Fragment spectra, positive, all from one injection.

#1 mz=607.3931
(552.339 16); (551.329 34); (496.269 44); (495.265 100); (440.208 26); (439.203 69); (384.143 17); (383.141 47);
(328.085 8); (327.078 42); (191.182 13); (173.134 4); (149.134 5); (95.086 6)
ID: Ion C38H56O4P+, likely [M+H]+ of C38H55O4P; structure open. Likely class: Organic phosphoric acids and derivatives. Estimated probability 0.83. Retention 6.9 min.
Peak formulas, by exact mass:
m/z 95.086 C7H11+
m/z 327.078 C18H16O4P+
m/z 383.141 C22H24O4P+
m/z 439.203 C26H32O4P+
m/z 495.265 C30H40O4P+
m/z 551.329 C34H48O4P+
Candidates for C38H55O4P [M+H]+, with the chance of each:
CC(C)(C)c1ccc(OP(=O)(Oc2ccc(C(C)(C)C)cc2C(C)(C)C)Oc2ccc(C(C)(C)C)cc2C(C)(C)C)cc1 (in silico) 20%
none of these 80%

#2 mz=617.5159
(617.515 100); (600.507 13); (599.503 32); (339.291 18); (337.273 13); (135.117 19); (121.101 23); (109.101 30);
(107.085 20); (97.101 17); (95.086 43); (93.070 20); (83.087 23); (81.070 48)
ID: Best ion formula, uncertain: C39H69O5+. Estimated probability 0.70. Retention 6.7 min.
Peak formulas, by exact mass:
m/z 81.070 C6H9+
m/z 83.087 C6H11+
m/z 93.070 C7H9+
m/z 95.086 C7H11+
m/z 97.101 C7H13+
m/z 107.085 C8H11+
m/z 109.101 C8H13+
m/z 121.101 C9H13+
m/z 135.117 C10H15+
m/z 337.273 C21H37O3+
m/z 599.503 C39H67O4+
m/z 617.515 C39H69O5+ precursor

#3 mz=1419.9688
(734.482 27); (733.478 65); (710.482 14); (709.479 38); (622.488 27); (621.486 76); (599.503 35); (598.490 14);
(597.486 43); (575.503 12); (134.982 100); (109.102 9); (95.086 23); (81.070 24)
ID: Low-mass fragments fit 95.086 C7H11+, 81.070 C6H9+. No formula scored well. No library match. Retention 6.9 min.

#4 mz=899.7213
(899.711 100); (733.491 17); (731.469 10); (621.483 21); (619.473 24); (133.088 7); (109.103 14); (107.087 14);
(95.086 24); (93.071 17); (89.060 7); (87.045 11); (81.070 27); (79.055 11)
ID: Low-mass fragments fit 95.086 C7H11+, 89.060 C4H9O2+, 87.045 C4H7O2+, 81.070 C6H9+, 79.055 C6H7+. Commonly read as 89.060 (polyethylene glycol unit), though other structures fit. No formula scored well. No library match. Retention 6.9 min.

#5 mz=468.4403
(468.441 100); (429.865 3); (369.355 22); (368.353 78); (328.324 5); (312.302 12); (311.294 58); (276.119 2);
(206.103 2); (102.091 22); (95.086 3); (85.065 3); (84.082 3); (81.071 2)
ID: Tentatively CCCCCCCCCCCCCCCCCC(=O)OCCN1C(C)(C)CC(O)CC1(C)C or a related isomer (C29H57NO3, [M+H]+). Likely class: Fatty Acyls. Estimated probability 0.62. Retention 6.9 min.
Peak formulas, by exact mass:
m/z 95.086 C7H11+
m/z 102.091 C5H12NO+
m/z 311.294 C20H39O2+
m/z 368.353 C23H46NO2+
m/z 468.441 C29H58NO3+ precursor
Candidates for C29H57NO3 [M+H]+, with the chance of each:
CCCCCCCCCCCCCCCCCC(=O)OCCN1C(C)(C)CC(O)CC1(C)C 62%
none of these 38%

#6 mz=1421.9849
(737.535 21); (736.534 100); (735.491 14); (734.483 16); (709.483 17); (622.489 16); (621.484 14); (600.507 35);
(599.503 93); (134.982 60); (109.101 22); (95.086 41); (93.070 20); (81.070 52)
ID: Best ion formula, uncertain: C80H143O16P2+. Another ion of the same compound would help confirm this. Some main peaks are unassigned, so the spectrum may be mixed. Retention 6.3 min.

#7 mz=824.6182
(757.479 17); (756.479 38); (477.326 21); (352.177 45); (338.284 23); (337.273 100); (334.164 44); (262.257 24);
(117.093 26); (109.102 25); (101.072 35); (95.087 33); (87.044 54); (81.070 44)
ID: Low-mass fragments fit 87.044 C4H7O2+, 81.070 C6H9+. No formula scored well. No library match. Retention 6.7 min.

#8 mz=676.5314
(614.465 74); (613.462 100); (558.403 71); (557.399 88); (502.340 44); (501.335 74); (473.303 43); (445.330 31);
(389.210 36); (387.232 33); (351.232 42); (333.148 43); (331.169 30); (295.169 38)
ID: No formula scored well. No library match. Retention 6.7 min.

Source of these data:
Species: Zea mays
Mass spectrometer: Q-Exactive
Preparation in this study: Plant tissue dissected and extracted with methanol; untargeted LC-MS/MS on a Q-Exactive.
Extract: methanol
Material: corn plant tissue
Treatment: untreated control
Title: Corn-Bacillus Interaction V
